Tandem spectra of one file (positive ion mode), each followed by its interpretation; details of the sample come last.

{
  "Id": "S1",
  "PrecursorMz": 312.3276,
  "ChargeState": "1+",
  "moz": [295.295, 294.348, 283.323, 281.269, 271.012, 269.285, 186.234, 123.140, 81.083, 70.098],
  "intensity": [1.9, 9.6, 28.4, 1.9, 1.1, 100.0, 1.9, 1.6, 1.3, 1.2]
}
Best ion formula, uncertain: C20H42NO+. This ion alone may not settle the call. (p = 0.82). RT = 8.7 min.
Peak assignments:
m/z 269.285 C18H37O+ (C2H5N lost)

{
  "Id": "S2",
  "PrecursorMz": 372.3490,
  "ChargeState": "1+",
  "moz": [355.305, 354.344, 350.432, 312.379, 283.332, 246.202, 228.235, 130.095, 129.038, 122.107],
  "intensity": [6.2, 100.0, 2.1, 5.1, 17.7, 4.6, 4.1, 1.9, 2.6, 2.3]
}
Best ion formula, uncertain: C22H46NO3+. RT = 8.7 min

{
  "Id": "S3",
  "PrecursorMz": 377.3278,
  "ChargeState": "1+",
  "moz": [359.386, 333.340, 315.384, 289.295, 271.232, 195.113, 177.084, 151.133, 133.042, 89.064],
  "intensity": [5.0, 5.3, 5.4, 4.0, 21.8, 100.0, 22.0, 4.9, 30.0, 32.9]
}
Composition C21H45O5+; not identified further. A better scan would help confirm this. Much of the strong signal is not assigned to this ion. RT = 8.7 min

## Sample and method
Organism or sample type: Homo sapiens
Acquired on: LTQ Orbitrap Velos
Study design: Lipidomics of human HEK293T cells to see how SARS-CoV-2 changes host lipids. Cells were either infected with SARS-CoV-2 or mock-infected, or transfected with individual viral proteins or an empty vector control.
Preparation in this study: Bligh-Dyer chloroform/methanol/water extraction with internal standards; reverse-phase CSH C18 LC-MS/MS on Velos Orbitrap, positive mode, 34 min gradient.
Treatment: viral protein orf10 plasmid
Material: cells
Time: 48 h
Strain: HEK293T
Dataset: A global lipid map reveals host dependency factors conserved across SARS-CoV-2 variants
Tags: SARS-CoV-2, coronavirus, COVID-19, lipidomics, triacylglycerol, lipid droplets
